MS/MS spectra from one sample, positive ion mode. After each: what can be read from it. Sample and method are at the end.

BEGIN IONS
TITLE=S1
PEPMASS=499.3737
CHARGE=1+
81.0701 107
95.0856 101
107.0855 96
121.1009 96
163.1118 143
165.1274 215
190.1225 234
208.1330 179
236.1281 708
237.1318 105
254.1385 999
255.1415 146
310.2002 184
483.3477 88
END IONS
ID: Tentative composition C27H51N2O6+. This ion alone may not settle the call. Retention 342 s.
Peaks:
  310.2002 = C17H28NO4+ (loss of C10H23NO2)
  254.1385 = C13H20NO4+
  236.1281 = C13H18NO3+
  208.1330 = C12H18NO2+
  190.1225 = C12H16NO+
  165.1274 = C11H17O+
  163.1118 = C11H15O+
  107.0855 = C8H11+
  95.0856 = C7H11+
  81.0701 = C6H9+

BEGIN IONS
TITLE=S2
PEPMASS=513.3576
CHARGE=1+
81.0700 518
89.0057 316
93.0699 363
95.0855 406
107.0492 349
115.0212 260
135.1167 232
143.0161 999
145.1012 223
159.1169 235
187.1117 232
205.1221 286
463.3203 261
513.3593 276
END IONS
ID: Composition C32H49O5+; not identified further. Retention 342 s.
Peaks:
  513.3593 = precursor
  463.3203 = C31H43O3+ (loss of CH6O2)
  205.1221 = C13H17O2+
  187.1117 = C13H15O+
  159.1169 = C12H15+
  145.1012 = C11H13+
  135.1167 = C10H15+
  107.0492 = C7H7O+
  95.0855 = C7H11+
  93.0699 = C7H9+
  81.0700 = C6H9+

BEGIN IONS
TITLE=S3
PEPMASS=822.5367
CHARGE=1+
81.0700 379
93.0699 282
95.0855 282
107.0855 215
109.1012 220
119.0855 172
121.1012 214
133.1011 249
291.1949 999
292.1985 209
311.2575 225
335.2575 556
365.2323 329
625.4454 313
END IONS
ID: Ion C45H76NO12+, likely [M+NH4]+ of C45H72O12; structure open. Retention 342 s.
Peaks:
  625.4454 = C39H61O6+ (loss of C6H15NO6)
  365.2323 = C21H33O5+
  335.2575 = C21H35O3+
  311.2575 = C19H35O3+
  291.1949 = C18H27O3+
  119.0855 = C9H11+
  109.1012 = C8H13+
  107.0855 = C8H11+
  95.0855 = C7H11+
  93.0699 = C7H9+
  81.0700 = C6H9+

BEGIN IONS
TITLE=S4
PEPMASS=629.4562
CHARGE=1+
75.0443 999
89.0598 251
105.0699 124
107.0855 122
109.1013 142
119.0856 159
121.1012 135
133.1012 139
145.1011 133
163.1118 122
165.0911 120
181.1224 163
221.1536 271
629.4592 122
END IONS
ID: Tentative formulas, best first: C42H61O4+, score 0.59. If right, neutral C42H60O4, [M+H]+. Assuming C42H61O4+: fragments: 221.1536 C14H21O2+, 181.1224 C11H17O2+, 165.0911 C10H13O2+, 163.1118 C11H15O+, 145.1011 C11H13+, 119.0856 C9H11+, 109.1013 C8H13+, 107.0855 C8H11+, 105.0699 C8H9+, 75.0443 C3H7O2+. Retention 343 s.

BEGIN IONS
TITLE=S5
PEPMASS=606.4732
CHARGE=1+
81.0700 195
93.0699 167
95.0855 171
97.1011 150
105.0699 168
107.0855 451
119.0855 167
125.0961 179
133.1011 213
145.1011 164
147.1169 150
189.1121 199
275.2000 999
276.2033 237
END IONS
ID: Tentative formulas, best first: C36H64NO6+, score 0.80. Assuming C36H64NO6+: fragment formulas: 275.2000 C18H27O2+, 189.1121 C9H17O4+, 147.1169 C11H15+, 145.1011 C11H13+, 125.0961 C8H13O+, 119.0855 C9H11+, 107.0855 C8H11+, 105.0699 C8H9+, 97.1011 C7H13+, 95.0855 C7H11+, 93.0699 C7H9+, 81.0700 C6H9+. Retention 343 s.

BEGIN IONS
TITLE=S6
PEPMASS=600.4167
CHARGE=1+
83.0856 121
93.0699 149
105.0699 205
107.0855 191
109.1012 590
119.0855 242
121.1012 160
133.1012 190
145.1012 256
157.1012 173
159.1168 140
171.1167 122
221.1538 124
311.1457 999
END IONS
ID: Small ions: 171.1167 C13H15+, 159.1168 C12H15+, 157.1012 C12H13+, 145.1012 C11H13+, 119.0855 C9H11+, 109.1012 C8H13+, 107.0855 C8H11+, 105.0699 C8H9+, 93.0699 C7H9+, 83.0856 C6H11+. Retention 343 s.

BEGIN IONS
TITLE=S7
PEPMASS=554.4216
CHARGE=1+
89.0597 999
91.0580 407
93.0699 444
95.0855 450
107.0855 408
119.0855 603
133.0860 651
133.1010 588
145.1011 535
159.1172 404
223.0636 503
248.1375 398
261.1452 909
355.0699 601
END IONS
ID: Tentative composition C35H56NO4+. Retention 343 s.
Peaks:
  223.0636 = C14H9NO2+•
  159.1172 = C12H15+
  145.1011 = C11H13+
  119.0855 = C9H11+
  107.0855 = C8H11+
  95.0855 = C7H11+
  93.0699 = C7H9+

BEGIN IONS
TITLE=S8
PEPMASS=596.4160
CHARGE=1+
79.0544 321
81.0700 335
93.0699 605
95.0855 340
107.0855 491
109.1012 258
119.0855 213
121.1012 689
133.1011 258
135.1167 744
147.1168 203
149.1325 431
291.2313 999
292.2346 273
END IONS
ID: Tentative formulas, best first: C33H58NO8+, score 0.57. Assuming C33H58NO8+: peaks explained: 291.2313 C19H31O2+, 149.1325 C11H17+, 147.1168 C11H15+, 135.1167 C10H15+, 119.0855 C9H11+, 109.1012 C8H13+, 107.0855 C8H11+, 95.0855 C7H11+, 93.0699 C7H9+, 81.0700 C6H9+, 79.0544 C6H7+. Retention 345 s.

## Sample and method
Species: Zea mays with Bacillus subtilis
Instrument: Q-Exactive
Preparation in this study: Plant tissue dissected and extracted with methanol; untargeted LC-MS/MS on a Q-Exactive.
Treatment: Bacillus subtilis inoculation
Extract: methanol
Material: corn plant tissue
Dataset: Corn-Bacillus Interaction V
